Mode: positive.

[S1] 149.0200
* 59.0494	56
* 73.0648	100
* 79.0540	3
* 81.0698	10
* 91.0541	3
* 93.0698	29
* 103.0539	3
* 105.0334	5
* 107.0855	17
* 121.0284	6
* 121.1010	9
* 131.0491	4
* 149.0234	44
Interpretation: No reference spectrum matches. No confident formula. RT 10.1 min.

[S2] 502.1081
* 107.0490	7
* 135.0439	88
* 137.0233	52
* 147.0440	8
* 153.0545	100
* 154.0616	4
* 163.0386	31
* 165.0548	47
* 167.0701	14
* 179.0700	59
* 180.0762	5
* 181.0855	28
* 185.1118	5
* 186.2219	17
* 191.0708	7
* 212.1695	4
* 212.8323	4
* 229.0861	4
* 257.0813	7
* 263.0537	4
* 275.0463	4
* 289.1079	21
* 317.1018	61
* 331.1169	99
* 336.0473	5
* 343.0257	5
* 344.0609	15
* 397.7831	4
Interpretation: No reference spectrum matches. Ranked ion formulas (unconfirmed): C18H26NNaO12P+ 0.16. By mass alone: 153.0545 C8H9O3+, 107.0490 C7H7O+. RT 10.1 min.

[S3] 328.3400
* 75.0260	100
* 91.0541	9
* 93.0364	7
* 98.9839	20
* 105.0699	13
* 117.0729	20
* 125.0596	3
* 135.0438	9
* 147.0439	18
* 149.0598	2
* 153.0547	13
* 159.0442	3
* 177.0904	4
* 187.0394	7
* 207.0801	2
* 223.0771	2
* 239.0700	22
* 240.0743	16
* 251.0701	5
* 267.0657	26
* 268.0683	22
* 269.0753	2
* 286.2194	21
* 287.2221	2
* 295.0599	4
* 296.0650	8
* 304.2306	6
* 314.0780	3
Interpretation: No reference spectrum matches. No confident formula. By mass alone: 105.0699 C8H9+, 91.0541 C7H7+. RT 10.1 min.

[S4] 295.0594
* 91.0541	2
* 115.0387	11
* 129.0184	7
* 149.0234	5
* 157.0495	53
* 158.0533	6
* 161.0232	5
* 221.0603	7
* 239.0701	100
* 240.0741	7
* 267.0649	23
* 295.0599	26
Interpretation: Tentative composition C17H11O5+. RT 10.1 min.
Peak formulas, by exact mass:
295.0599: C17H11O5+ (precursor)
267.0649: C16H11O4+ (CO lost)
239.0701: C15H11O3+ (C2O2 lost)
221.0603: C15H9O2+ (C2H2O3 lost)
161.0232: C9H5O3+
149.0234: C8H5O3+
129.0184: C5H5O4+

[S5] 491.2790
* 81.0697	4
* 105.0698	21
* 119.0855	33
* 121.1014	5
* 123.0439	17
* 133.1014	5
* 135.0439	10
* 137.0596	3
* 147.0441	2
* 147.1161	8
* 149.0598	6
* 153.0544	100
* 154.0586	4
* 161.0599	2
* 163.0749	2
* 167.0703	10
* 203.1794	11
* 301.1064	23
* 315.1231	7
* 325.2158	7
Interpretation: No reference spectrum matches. Ranked ion formulas (unconfirmed): C31H39O5+ 0.81. If C31H39O5+: assigned ions: 325.2158 C22H29O2+, 315.1231 C18H19O5+, 301.1064 C17H17O5+, 203.1794 C15H23+, 167.0703 C9H11O3+, 153.0544 C8H9O3+, 149.0598 C9H9O2+, 147.1161 C11H15+, 135.0439 C8H7O2+, 133.1014 C10H13+, 123.0439 C7H7O2+, 121.1014 C9H13+, 119.0855 C9H11+, 105.0698 C8H9+, 81.0697 C6H9+. RT 10.1 min.

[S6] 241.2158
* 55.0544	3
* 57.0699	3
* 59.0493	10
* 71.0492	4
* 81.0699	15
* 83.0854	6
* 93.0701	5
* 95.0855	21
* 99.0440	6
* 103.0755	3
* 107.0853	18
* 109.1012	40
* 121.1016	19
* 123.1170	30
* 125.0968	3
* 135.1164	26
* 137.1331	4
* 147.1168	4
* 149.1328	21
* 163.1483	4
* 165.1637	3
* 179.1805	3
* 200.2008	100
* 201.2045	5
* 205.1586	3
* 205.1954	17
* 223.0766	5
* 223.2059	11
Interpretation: Ion formula C15H29O2+; adduct and structure open. RT 10.1 min.
Peak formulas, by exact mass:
223.2059: C15H27O+ (H2O lost)
205.1954: C15H25+ (2 H2O lost)
163.1483: C12H19+ (C3H10O2 lost)
123.1170: C9H15+
121.1016: C9H13+
109.1012: C8H13+
107.0853: C8H11+
99.0440: C5H7O2+
95.0855: C7H11+
93.0701: C7H9+
83.0854: C6H11+
81.0699: C6H9+
59.0493: C3H7O+

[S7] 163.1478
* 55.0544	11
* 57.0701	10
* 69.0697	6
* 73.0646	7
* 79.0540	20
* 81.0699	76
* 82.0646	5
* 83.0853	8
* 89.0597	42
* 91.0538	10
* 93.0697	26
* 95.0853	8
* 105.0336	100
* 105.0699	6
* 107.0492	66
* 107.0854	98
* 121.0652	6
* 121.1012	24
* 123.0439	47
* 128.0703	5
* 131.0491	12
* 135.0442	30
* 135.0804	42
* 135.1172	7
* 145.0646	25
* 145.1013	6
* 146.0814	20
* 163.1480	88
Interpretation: Ion formula C12H19+; adduct and structure open. RT 10.1 min.

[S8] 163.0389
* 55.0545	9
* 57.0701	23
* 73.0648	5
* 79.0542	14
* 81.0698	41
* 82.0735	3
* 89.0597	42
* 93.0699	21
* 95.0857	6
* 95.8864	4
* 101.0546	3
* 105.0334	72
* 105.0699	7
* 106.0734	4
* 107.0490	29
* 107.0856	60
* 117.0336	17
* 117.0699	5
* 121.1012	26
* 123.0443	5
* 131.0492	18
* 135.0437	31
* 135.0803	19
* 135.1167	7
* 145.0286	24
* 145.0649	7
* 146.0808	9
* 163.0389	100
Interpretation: C9H7O3+; most likely C9H6O3 as [M+H]+. No structure assigned. RT 10.2 min.

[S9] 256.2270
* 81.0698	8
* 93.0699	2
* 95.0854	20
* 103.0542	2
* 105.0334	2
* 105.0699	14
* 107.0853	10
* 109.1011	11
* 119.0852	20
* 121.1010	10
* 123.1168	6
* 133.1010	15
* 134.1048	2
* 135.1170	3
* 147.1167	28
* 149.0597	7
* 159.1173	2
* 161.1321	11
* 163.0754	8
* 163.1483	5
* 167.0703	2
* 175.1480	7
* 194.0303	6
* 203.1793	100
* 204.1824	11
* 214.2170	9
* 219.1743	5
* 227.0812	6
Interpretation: C15H30NO2+; most likely C15H26O2 as [M+NH4]+. No structure assigned. RT 10.2 min.
Peak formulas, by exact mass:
214.2170: C13H28NO+ (C2H2O lost)
203.1793: C15H23+ (2 H2O + NH3 lost)
175.1480: C13H19+ (C2H11NO2 lost)
163.1483: C12H19+ (C3H11NO2 lost)
161.1321: C12H17+ (C3H13NO2 lost)
133.1010: C10H13+
123.1168: C9H15+
121.1010: C9H13+
119.0852: C9H11+
109.1011: C8H13+
107.0853: C8H11+
105.0699: C8H9+
95.0854: C7H11+
81.0698: C6H9+

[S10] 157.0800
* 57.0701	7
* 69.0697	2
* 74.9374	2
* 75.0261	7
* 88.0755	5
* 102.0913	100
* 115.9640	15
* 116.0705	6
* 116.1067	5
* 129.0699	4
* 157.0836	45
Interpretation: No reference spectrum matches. No confident formula. By mass alone: 57.0701 C4H9+. RT 10.2 min.

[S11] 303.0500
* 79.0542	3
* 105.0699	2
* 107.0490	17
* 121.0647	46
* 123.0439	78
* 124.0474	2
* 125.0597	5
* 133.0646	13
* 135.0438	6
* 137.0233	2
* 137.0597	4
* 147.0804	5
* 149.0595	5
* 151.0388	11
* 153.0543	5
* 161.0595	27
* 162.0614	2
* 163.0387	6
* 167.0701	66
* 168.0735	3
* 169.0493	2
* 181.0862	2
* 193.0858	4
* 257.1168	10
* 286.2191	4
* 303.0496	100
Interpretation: Tentative composition C15H11O7+. RT 10.2 min.

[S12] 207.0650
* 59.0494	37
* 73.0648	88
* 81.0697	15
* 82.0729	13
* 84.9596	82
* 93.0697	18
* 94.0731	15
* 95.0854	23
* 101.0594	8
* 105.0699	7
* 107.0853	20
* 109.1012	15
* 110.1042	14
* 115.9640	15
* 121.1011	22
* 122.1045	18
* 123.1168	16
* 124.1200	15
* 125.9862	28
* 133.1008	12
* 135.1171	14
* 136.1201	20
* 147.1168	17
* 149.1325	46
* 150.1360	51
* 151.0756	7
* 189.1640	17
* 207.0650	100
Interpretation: Tentative composition C11H11O4+. Much of the strong signal is not assigned to this ion. RT 10.2 min.

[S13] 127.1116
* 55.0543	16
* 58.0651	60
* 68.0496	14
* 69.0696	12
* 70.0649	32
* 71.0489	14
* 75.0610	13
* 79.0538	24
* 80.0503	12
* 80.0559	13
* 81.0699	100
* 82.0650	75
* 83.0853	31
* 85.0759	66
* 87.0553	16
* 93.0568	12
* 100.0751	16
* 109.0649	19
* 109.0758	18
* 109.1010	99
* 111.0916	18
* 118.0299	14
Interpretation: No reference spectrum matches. No confident formula. Mass differences fit H2O to 109.1010, C2H6O to 81.0699, C4H8 to 71.0489. By mass alone: 111.0916 C6H11N2+, 109.1010 C8H13+, 85.0759 C4H9N2+, 83.0853 C6H11+, 82.0650 C5H8N+, 81.0699 C6H9+, 71.0489 C4H7O+, 70.0649 C4H8N+, 69.0696 C5H9+, 68.0496 C4H6N+, 58.0651 C3H8N+, 55.0543 C4H7+. Possible markers: 70.0649 (proline immonium). RT 10.2 min.

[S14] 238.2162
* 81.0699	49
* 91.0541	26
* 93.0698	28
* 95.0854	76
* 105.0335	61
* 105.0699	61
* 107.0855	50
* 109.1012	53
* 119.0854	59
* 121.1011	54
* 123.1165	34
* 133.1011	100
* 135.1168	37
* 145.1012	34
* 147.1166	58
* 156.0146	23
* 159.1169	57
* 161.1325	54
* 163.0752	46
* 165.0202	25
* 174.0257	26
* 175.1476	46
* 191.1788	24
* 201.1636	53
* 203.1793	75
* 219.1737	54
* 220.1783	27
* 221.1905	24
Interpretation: C15H28NO+; most likely C15H24O as [M+NH4]+. No structure assigned. RT 10.2 min.
Peak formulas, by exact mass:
221.1905: C15H25O+ (NH3 lost)
203.1793: C15H23+ (H2O + NH3 lost)
191.1788: C14H23+ (CH5NO lost)
175.1476: C13H19+ (C2H9NO lost)
161.1325: C12H17+ (C3H11NO lost)
135.1168: C10H15+
123.1165: C9H15+
121.1011: C9H13+
119.0854: C9H11+
109.1012: C8H13+
107.0855: C8H11+
105.0699: C8H9+
95.0854: C7H11+
93.0698: C7H9+
91.0541: C7H7+
81.0699: C6H9+

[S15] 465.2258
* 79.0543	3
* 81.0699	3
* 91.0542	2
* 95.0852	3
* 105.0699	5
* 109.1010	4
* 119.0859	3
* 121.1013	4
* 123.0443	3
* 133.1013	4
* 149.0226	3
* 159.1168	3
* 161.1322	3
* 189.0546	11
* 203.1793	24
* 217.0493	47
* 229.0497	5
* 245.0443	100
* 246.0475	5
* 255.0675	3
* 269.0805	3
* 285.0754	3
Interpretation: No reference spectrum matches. Ranked ion formulas (unconfirmed): C28H33O6+ 0.38. By mass alone: 105.0699 C8H9+. RT 10.2 min.

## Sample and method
Listed for the study as a whole: Bacteria, Fungi
Instrument: Q Exactive Plus
Material: wood shavings extract
Method: reverse phase LC-MS/MS, Q Exactive Plus
Extract: 50% methanol soak
Title: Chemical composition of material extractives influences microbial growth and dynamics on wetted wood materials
